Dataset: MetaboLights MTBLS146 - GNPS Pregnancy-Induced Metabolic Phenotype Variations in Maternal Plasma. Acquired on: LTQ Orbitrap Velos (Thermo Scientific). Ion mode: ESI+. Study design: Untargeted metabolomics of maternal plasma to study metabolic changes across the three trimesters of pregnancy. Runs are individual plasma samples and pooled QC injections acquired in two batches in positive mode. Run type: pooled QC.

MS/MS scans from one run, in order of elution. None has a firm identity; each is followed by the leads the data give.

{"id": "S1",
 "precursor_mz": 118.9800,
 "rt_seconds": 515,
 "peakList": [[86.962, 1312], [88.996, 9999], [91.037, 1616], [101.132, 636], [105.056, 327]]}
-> Likely inorganic or metal-containing ion. A better scan would help confirm this. Confidence 0.78.

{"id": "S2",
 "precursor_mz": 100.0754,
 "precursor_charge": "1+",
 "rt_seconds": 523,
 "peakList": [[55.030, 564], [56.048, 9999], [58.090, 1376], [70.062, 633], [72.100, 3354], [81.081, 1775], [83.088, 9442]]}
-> Ion formula probably C5H10NO+. Some main peaks are unassigned, so the spectrum may be mixed.

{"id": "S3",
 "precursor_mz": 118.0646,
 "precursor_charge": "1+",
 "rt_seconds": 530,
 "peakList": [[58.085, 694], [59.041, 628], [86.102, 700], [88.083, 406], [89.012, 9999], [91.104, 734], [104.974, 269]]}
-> Ion formula probably C8H8N+. A better scan would help confirm this. Some main peaks are unassigned, so the spectrum may be mixed.

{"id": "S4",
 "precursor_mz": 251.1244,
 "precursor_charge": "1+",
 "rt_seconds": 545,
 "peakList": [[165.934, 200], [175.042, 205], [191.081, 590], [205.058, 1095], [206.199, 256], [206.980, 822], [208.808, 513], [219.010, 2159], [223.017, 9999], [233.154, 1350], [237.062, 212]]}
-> Ion formula probably C12H20NaO4+. Another ion of the same compound would help confirm this. Some main peaks are unassigned, so the spectrum may be mixed.

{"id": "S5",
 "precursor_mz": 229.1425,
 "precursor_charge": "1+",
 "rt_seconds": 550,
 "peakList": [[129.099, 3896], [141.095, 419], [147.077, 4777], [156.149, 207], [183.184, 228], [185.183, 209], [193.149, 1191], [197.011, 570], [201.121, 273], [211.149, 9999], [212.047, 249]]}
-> Ion formula probably C12H21O4+. A better scan would help confirm this. Some main peaks are unassigned, so the spectrum may be mixed.

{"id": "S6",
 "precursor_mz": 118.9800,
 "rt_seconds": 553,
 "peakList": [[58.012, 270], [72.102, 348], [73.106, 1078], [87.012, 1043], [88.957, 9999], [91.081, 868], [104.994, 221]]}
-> Likely inorganic or metal-containing ion. Confidence 0.80.

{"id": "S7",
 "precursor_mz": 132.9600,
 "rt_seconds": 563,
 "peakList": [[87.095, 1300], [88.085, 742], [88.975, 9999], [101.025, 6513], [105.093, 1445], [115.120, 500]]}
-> Likely inorganic or metal-containing ion. A better scan would help confirm this. Confidence 0.78.

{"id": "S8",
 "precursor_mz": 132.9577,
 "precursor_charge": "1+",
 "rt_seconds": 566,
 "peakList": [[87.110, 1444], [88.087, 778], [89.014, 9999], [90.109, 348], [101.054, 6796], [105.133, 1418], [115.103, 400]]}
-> Likely inorganic or metal-containing ion. A better scan would help confirm this. Confidence 0.70.

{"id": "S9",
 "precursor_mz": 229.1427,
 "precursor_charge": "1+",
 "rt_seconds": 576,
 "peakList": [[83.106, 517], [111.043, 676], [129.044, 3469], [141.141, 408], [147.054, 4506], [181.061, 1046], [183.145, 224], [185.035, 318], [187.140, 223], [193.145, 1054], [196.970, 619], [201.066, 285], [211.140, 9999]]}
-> Ion formula probably C12H21O4+. A better scan would help confirm this. Some main peaks are unassigned, so the spectrum may be mixed.

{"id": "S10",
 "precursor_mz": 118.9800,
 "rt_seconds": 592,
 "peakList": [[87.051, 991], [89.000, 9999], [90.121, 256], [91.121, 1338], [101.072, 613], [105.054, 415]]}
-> Likely inorganic or metal-containing ion. A better scan would help confirm this. Confidence 0.78.

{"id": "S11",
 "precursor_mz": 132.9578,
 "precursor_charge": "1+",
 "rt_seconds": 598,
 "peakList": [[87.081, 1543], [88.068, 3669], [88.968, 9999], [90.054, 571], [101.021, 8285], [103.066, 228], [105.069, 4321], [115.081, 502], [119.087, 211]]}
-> Likely inorganic or metal-containing ion. A better scan would help confirm this. Confidence 0.69.

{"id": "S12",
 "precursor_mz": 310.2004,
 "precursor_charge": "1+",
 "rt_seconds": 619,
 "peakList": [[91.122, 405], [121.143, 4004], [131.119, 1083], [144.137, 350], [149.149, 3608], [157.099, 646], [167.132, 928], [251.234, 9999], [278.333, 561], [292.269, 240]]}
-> Ion formula probably C15H29NNaO4+. Another ion of the same compound would help confirm this. Some main peaks are unassigned, so the spectrum may be mixed.

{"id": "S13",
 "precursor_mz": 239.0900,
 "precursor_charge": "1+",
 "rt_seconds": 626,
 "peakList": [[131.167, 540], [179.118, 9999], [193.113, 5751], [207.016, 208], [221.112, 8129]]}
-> Ion formula probably C12H15O5+. A better scan would help confirm this. Some main peaks are unassigned, so the spectrum may be mixed.

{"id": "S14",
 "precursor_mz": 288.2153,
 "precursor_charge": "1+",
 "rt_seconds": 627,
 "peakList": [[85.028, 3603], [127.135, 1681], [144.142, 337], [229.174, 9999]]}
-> Ion formula probably C15H30NO4+. A better scan would help confirm this. Some main peaks are unassigned, so the spectrum may be mixed.

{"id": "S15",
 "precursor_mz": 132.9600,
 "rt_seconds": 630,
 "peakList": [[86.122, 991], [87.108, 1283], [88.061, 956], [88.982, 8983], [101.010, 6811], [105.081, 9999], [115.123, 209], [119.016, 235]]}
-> Likely inorganic or metal-containing ion. A better scan would help confirm this. Confidence 0.78.

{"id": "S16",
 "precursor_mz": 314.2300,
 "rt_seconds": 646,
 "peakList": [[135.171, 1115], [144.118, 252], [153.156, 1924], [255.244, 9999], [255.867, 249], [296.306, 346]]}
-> Ion formula probably C17H32NO4+. A better scan would help confirm this. Some main peaks are unassigned, so the spectrum may be mixed.
